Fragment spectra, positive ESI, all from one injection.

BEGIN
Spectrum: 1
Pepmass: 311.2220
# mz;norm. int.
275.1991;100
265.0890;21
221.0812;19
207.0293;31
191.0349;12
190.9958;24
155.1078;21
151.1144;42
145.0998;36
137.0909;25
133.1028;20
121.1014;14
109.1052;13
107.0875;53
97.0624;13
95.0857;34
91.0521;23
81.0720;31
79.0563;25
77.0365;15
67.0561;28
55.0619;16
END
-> Best ion formula, uncertain: C18H31O4+. Another ion of the same compound would help confirm this. Much of the strong signal is not assigned to this ion. RT = 19.1 min

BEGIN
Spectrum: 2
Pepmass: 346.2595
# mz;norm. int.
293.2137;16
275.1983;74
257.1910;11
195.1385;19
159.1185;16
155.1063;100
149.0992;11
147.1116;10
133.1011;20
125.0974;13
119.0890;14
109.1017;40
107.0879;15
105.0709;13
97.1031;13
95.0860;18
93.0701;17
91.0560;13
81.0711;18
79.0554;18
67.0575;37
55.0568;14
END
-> C18H36NO5+; most likely C18H32O5 as [M+NH4]+. No structure assigned. RT = 19.1 min.
Peak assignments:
m/z 293.2137 C18H29O3+ (2 H2O + NH3 lost)
m/z 257.1910 C18H25O+ (H11NO4 lost)
m/z 155.1063 C9H15O2+
m/z 133.1011 C10H13+
m/z 125.0974 C8H13O+
m/z 109.1017 C8H13+
m/z 105.0709 C8H9+
m/z 95.0860 C7H11+
m/z 93.0701 C7H9+
m/z 81.0711 C6H9+
m/z 79.0554 C6H7+

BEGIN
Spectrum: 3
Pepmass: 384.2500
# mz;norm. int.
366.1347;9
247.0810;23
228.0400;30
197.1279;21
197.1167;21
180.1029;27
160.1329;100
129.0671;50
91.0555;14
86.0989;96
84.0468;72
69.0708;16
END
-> Best ion formula, uncertain: C19H34N3O5+. RT = 19.1 min.
Peak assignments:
m/z 197.1279 C10H17N2O2+
m/z 180.1029 C10H14NO2+
m/z 160.1329 C8H18NO2+
m/z 129.0671 C5H9N2O2+
m/z 91.0555 C7H7+
m/z 69.0708 C5H9+

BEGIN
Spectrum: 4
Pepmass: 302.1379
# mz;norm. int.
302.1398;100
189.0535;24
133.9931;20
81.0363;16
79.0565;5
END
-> Best ion formula, uncertain: C17H20NO4+. A better scan would help confirm this. RT = 19.2 min

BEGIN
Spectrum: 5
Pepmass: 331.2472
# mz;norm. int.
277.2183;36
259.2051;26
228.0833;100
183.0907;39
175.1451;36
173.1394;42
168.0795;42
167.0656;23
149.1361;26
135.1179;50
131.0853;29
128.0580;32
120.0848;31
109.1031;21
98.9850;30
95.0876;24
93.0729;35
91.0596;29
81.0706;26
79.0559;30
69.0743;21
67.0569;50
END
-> Best ion formula, uncertain: C18H35O5+. Much of the strong signal is not assigned to this ion. RT = 19.2 min

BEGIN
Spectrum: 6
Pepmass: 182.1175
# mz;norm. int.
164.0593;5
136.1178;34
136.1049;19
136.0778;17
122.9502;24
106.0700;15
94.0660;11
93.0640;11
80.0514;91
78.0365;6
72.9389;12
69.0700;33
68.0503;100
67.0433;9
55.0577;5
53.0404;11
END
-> Ion formula C10H16NO2+; adduct and structure open. May be an in-source fragment. Much of the strong signal is not assigned to this ion. RT = 19.3 min

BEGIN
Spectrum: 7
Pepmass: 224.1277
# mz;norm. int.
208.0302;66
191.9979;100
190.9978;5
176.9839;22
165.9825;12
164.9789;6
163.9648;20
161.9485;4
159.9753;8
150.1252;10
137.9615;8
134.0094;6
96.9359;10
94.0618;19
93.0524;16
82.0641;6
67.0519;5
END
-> Best ion formula, uncertain: C12H18NO3+. The call may need more than this one scan. Much of the strong signal is not assigned to this ion. RT = 19.3 min

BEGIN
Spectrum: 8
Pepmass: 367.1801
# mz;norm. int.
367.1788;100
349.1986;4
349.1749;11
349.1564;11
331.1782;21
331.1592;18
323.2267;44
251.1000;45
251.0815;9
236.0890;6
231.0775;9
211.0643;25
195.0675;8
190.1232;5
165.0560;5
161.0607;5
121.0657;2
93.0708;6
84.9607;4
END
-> Losses from the precursor: 2 H2O to 331.1592. Low-mass fragments fit 93.0708 C7H9+. No confident formula. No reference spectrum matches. RT = 19.4 min

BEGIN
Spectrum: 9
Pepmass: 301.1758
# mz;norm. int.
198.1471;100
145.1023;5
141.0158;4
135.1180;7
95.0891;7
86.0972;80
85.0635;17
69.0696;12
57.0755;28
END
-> Low-mass fragments fit 135.1180 C10H15+, 86.0972 C5H12N+, 69.0696 C5H9+. Commonly read as 86.0972 (leucine or isoleucine immonium), though other structures fit. No confident formula. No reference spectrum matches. RT = 19.4 min

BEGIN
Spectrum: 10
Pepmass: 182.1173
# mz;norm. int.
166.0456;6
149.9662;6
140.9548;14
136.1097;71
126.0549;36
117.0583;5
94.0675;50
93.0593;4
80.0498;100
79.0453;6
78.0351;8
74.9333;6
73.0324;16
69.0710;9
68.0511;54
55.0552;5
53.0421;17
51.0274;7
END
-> Ion formula C10H16NO2+; adduct and structure open. May be an in-source fragment. RT = 19.4 min

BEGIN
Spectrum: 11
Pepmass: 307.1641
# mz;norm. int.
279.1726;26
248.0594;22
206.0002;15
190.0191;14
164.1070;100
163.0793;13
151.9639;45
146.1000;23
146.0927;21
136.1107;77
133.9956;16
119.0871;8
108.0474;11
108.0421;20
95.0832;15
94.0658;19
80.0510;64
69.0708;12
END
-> Low-mass fragments fit 94.0658 C6H8N+, 69.0708 C5H9+. No confident formula. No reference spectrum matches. RT = 19.4 min

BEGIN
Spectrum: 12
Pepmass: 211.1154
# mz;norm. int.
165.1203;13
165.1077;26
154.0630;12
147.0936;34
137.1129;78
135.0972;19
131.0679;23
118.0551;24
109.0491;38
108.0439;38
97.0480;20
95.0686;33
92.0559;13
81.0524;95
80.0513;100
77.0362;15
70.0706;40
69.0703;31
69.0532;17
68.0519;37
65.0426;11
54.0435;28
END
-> Ion formula C11H16NO3+; adduct and structure open. What was isolated is the M+1 isotope of that ion. RT = 19.4 min

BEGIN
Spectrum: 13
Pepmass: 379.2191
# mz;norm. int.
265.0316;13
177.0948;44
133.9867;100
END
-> Best ion formula, uncertain: C20H31N2O5+. A better scan would help confirm this. RT = 19.4 min

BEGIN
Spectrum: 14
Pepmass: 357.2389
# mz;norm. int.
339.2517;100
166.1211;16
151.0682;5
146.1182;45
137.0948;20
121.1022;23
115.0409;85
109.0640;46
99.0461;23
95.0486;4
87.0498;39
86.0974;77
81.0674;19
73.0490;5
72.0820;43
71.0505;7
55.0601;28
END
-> Low-mass fragments fit 121.1022 C9H13+, 86.0974 C5H12N+, 72.0820 C4H10N+. Commonly read as 86.0974 (leucine or isoleucine immonium), though other structures fit. No confident formula. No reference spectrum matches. RT = 19.5 min

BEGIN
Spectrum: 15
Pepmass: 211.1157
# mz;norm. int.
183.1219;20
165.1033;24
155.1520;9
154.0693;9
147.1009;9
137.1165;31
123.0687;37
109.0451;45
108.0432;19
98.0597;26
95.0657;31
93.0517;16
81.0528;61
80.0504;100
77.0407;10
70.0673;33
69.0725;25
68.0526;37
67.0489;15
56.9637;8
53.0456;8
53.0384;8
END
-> Ion formula C11H16NO3+; adduct and structure open. What was isolated is the M+1 isotope of that ion. RT = 19.5 min

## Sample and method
Source given for the study: vinegar
Mass spectrometer: Agilent 5977B,  TripleTOF5600
Material: commercial vinegar
Title: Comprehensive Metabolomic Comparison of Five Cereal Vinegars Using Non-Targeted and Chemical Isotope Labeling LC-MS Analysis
Tags: GC-MS, LC-MS
